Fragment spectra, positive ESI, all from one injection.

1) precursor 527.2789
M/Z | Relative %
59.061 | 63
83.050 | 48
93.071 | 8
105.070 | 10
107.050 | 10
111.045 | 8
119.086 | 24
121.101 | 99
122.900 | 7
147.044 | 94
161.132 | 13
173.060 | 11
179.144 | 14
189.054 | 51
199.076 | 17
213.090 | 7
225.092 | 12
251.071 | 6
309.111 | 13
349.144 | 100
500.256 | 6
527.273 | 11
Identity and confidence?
Best ion formula, uncertain: C34H39O5+. tR 5.9 min.
Peak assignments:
349.144 = C22H21O4+
251.071 = C16H11O3+
225.092 = C15H13O2+
199.076 = C13H11O2+
189.054 = C11H9O3+
179.144 = C12H19O+
173.060 = C11H9O2+
161.132 = C12H17+
147.044 = C9H7O2+
121.101 = C9H13+
119.086 = C9H11+
111.045 = C6H7O2+
107.050 = C7H7O+
105.070 = C8H9+
93.071 = C7H9+
83.050 = C5H7O+

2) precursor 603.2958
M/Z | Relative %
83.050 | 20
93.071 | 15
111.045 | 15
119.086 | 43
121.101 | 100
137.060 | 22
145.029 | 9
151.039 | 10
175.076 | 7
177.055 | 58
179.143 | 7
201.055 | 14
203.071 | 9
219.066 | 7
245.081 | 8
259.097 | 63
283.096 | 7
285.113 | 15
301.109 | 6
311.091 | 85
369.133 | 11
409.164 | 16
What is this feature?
C36H43O8+; most likely C36H42O8 as [M+H]+. No structure assigned. Class: Diarylheptanoids. tR 5.1 min.
Peak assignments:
409.164 = C24H25O6+
369.133 = C21H21O6+
311.091 = C18H15O5+
301.109 = C17H17O5+
285.113 = C17H17O4+
283.096 = C17H15O4+
259.097 = C15H15O4+
245.081 = C14H13O4+
219.066 = C12H11O4+
203.071 = C12H11O3+
201.055 = C12H9O3+
179.143 = C12H19O+
177.055 = C10H9O3+
175.076 = C11H11O2+
151.039 = C8H7O3+
145.029 = C9H5O2+
137.060 = C8H9O2+
121.101 = C9H13+
119.086 = C9H11+
111.045 = C6H7O2+
93.071 = C7H9+
83.050 = C5H7O+
Candidates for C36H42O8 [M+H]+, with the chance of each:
Bisabolocurcumin Ether, COc1cc(C=CC(=O)C=C(O)C=Cc2ccc(OC3C=C(C)C(O)CC3C(C)CC(=O)C=C(C)C)c(OC)c2)ccc1O: 15%
Terpecurcumin d, COc1cc(C=CC(=O)C=C(O)C=Cc2ccc(OC3CC(C(C)CC(=O)C=C(C)C)C=CC3(C)O)c(OC)c2)ccc1O: 12%
Terpecurcumin f, COc1cc(C=CC(=O)C=C(O)C=Cc2ccc(OC3(C)C=CC(C(C)CC(=O)C=C(C)C)CC3O)c(OC)c2)ccc1O: 9%
other: 64%

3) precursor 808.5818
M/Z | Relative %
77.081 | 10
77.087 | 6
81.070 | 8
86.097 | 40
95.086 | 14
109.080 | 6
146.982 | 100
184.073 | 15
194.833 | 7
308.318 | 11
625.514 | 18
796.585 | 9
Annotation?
C44H84NNaO8P+; most likely C44H84NO8P as [M+Na]+. No structure assigned. Class: Glycerophospholipids. tR 6.5 min.
Peak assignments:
146.982 = C2H5NaO4P+
95.086 = C7H11+
86.097 = C5H12N+
81.070 = C6H9+

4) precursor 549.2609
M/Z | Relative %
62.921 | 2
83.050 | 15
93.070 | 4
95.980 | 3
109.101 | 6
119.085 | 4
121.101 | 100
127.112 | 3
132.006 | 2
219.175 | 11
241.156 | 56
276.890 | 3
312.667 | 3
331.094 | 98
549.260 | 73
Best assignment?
C34H38NaO5+; most likely C34H38O5 as [M+Na]+. No structure assigned. Class: Diarylheptanoids. Another ion of the same compound would help confirm this. tR 5.4 min.
Peak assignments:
549.260 = precursor
331.094 = C19H16NaO4+
241.156 = C15H22NaO+
219.175 = C15H23O+
121.101 = C9H13+
109.101 = C8H13+
83.050 = C5H7O+

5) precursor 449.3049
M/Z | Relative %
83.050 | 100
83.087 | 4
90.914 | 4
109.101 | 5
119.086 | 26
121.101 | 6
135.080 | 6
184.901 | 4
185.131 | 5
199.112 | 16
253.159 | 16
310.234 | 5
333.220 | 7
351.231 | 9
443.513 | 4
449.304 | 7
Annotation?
Best ion formula, uncertain: C30H41O3+. tR 6.0 min.
Peak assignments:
449.304 = precursor
351.231 = C24H31O2+ (C6H10O lost)
253.159 = C18H21O+
199.112 = C14H15O+
135.080 = C9H11O+
121.101 = C9H13+
119.086 = C9H11+
109.101 = C8H13+
83.087 = C6H11+
83.050 = C5H7O+

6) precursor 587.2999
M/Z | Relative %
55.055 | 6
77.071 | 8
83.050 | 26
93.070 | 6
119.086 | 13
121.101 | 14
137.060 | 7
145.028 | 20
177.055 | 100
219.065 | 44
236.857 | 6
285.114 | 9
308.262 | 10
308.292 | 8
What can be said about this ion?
Best ion formula, uncertain: C36H43O7+. tR 6.0 min.
Peak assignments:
285.114 = C17H17O4+
219.065 = C12H11O4+
177.055 = C10H9O3+
145.028 = C9H5O2+
137.060 = C8H9O2+
121.101 = C9H13+
119.086 = C9H11+
93.070 = C7H9+
83.050 = C5H7O+
55.055 = C4H7+
Candidates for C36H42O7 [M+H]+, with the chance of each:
Terpecurcumin i, COc1cc(C=CC(=O)C=C(O)C=Cc2cc(OC)c(O)c(C3C=C(C)CCC3C(C)CC(=O)C=C(C)C)c2)ccc1O: 13%
COc1cc(C=CC(O)=CC(=O)C2C3C=C(C)C(CC3C(C)CC(=O)C=C(C)C)C2c2ccc(O)c(OC)c2)ccc1O: 11%
other: 76%

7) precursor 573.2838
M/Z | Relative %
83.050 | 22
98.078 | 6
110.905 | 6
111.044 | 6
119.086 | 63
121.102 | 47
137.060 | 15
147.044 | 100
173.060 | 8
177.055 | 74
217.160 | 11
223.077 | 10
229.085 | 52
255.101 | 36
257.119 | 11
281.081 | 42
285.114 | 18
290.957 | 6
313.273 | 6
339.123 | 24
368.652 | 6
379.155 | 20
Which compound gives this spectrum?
Formula candidates: C30H46NaO7S+ 0.09. Low-mass fragments fit 121.102 C9H13+, 119.086 C9H11+, 111.044 C6H7O2+. tR 5.1 min.

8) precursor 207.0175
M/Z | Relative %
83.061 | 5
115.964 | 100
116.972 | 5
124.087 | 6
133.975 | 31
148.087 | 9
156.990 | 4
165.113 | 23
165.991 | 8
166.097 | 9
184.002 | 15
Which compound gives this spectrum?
Unknown. tR 6.4 min.

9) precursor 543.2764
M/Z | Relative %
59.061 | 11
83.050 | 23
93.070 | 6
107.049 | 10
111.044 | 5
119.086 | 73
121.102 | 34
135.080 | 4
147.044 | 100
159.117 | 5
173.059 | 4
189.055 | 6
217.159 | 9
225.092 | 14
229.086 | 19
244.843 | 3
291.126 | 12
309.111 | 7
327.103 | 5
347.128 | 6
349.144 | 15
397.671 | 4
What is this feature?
Likely Didemethoxybisabolocurcumin Ether, CC(C)=CC(=O)CC(C)C1CC(O)C(C)=CC1Oc1ccc(C=CC(O)=CC(=O)C=Cc2ccc(O)cc2)cc1 (C34H38O6, [M+H]+). Class: Diarylheptanoids. tR 5.3 min.
Peak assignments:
349.144 = C22H21O4+
347.128 = C22H19O4+
327.103 = C22H15O3+
229.086 = C14H13O3+
225.092 = C15H13O2+
217.159 = C15H21O+
189.055 = C11H9O3+ from *C(O)=CC(=O)C=Cc1ccc(O)cc1
159.117 = C12H15+
147.044 = C9H7O2+ coumaroyl acylium
121.102 = C9H13+
119.086 = C9H11+
111.044 = C6H7O2+
107.049 = C7H7O+
93.070 = C7H9+
83.050 = C5H7O+ from *C(=O)C=C(C)C
Candidates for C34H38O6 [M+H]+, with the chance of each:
Didemethoxybisabolocurcumin Ether, CC(C)=CC(=O)CC(C)C1CC(O)C(C)=CC1Oc1ccc(C=CC(O)=CC(=O)C=Cc2ccc(O)cc2)cc1: 73%
other: 27%

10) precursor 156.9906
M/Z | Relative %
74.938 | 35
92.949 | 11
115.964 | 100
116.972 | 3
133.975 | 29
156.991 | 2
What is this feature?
Reads as inorganic or metal-containing ion. tR 6.5 min.

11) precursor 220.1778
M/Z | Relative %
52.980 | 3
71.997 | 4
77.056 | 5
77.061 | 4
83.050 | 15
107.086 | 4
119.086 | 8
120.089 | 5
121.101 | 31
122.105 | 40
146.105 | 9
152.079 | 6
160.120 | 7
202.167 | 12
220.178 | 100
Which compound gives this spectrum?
The ion is C15H23O+. What was isolated is the M+1 isotope of that ion. tR 5.1 min.

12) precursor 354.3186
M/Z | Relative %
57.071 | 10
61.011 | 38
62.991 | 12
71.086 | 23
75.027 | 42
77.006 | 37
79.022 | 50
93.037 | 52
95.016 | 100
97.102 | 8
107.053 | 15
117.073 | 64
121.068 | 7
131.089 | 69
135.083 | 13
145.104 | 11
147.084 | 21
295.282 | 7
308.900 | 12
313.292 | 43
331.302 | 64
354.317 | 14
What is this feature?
Low-mass fragments fit 97.102 C7H13+, 71.086 C5H11+, 57.071 C4H9+. tR 6.6 min.

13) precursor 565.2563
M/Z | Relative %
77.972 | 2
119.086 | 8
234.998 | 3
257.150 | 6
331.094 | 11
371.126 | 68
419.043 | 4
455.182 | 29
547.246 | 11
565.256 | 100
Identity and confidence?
Likely Didemethoxybisabolocurcumin Ether, CC(C)=CC(=O)CC(C)C1CC(O)C(C)=CC1Oc1ccc(C=CC(O)=CC(=O)C=Cc2ccc(O)cc2)cc1 (C34H38O6, [M+Na]+). Class: Diarylheptanoids. Another ion of the same compound would help confirm this. tR 5.0 min.
Peak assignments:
565.256 = precursor
547.246 = C34H36NaO5+ (H2O lost)
455.182 = C27H28NaO5+
371.126 = C22H20NaO4+
331.094 = C19H16NaO4+
119.086 = C9H11+

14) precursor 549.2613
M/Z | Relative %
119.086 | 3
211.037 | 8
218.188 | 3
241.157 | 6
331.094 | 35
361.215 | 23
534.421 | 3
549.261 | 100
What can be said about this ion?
Best ion formula, uncertain: C34H38NaO5+. Another ion of the same compound would help confirm this. tR 5.7 min.
Peak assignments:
549.261 = precursor
361.215 = C23H30NaO2+
331.094 = C19H16NaO4+
241.157 = C15H22NaO+
211.037 = C11H8NaO3+
119.086 = C9H11+

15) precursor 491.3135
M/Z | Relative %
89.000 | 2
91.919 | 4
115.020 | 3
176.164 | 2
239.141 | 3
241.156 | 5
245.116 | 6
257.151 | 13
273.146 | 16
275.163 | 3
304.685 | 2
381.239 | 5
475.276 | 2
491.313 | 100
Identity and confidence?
Best ion formula, uncertain: C30H44NaO4+. tR 6.4 min.
Peak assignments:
491.313 = precursor
275.163 = C15H24NaO3+
273.146 = C15H22NaO3+
257.151 = C15H22NaO2+
245.116 = C13H18NaO3+
241.156 = C15H22NaO+
239.141 = C15H20NaO+
89.000 = C4H2NaO+

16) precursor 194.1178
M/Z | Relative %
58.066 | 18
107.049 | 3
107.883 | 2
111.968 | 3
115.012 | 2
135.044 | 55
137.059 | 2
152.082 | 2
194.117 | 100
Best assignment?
[M]+ of C11H16NO2; best candidate, uncertain: (4-carboxyphenyl)methyl-trimethylazanium, C[N+](C)(C)Cc1ccc(C(=O)O)cc1. tR 6.1 min.
Peak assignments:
194.117 = precursor
135.044 = C8H7O2+ (C3H9N lost)
107.049 = C7H7O+ (C4H9NO lost)
58.066 = C3H8N+
Candidates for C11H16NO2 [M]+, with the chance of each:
(4-carboxyphenyl)methyl-trimethylazanium, C[N+](C)(C)Cc1ccc(C(=O)O)cc1: 58%
(3-carboxyphenyl)methyl-trimethylazanium, C[N+](C)(C)Cc1cccc(C(=O)O)c1: 6%
other: 36%

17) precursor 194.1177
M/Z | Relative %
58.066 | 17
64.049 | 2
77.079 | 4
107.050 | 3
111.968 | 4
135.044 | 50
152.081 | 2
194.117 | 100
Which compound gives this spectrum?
[M]+ of C11H16NO2; best candidate, uncertain: (4-carboxyphenyl)methyl-trimethylazanium, C[N+](C)(C)Cc1ccc(C(=O)O)cc1. tR 6.3 min.
Peak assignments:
194.117 = precursor
135.044 = C8H7O2+ (C3H9N lost)
107.050 = C7H7O+ (C4H9NO lost)
58.066 = C3H8N+
Candidates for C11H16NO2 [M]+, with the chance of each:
(4-carboxyphenyl)methyl-trimethylazanium, C[N+](C)(C)Cc1ccc(C(=O)O)cc1: 58%
(3-carboxyphenyl)methyl-trimethylazanium, C[N+](C)(C)Cc1cccc(C(=O)O)c1: 6%
other: 36%

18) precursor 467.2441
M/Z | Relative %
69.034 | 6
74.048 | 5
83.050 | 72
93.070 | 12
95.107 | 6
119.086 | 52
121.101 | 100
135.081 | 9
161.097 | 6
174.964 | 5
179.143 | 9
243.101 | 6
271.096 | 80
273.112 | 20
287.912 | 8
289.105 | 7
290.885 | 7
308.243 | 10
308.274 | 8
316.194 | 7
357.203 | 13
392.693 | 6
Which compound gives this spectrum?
Low-mass fragments fit 135.081 C9H11O+, 121.101 C9H13+, 119.086 C9H11+, 93.070 C7H9+, 83.050 C5H7O+, 69.034 C4H5O+. tR 5.5 min.

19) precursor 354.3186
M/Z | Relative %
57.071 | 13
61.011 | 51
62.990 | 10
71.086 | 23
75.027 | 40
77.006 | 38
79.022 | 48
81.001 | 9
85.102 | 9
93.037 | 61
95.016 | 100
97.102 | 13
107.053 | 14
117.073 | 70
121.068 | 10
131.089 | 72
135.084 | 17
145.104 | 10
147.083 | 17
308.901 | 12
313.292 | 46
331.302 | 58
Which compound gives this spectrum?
Low-mass fragments fit 97.102 C7H13+, 85.102 C6H13+, 71.086 C5H11+, 57.071 C4H9+. tR 6.3 min.

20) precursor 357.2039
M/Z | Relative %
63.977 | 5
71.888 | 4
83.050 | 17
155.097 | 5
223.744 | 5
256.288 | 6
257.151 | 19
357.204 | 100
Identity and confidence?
Best ion formula, uncertain: C20H30NaO4+. Class: Prenol lipids. tR 5.2 min.
Peak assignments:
357.204 = precursor
257.151 = C15H22NaO2+
83.050 = C5H7O+
Candidates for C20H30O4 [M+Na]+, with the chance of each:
Lapidine, CC=C(C)C(=O)OC1CC(C)=CC(=O)C2(C)CCC(O)(C(C)C)C12: 39%
C=C(C)C1CC2(C)C(C)C(OC(=O)C(C)=CC)CCC2C(O)C1=O: 5%
other: 56%

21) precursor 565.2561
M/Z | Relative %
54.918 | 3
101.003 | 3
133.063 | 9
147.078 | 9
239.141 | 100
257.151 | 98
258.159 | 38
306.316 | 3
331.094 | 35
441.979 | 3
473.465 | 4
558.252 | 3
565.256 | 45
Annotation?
Formula candidates: C34H38NaO6+ 0.17. tR 5.6 min.

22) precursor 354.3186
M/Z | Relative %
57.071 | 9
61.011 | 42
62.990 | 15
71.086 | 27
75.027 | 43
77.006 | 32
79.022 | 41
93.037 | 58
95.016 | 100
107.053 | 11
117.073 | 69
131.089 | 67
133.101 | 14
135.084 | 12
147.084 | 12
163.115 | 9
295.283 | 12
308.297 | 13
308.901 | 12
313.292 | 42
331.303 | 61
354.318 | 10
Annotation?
Low-mass fragments fit 133.101 C10H13+, 71.086 C5H11+, 57.071 C4H9+. tR 6.1 min.

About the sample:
Organism listed for the study: Homo sapiens
Acquired on: Q Exactive
Method: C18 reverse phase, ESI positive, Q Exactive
Extract: methanol-water (1:1)
Study: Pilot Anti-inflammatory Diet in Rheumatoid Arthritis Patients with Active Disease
Keywords: rheumatoid arthritis, diet
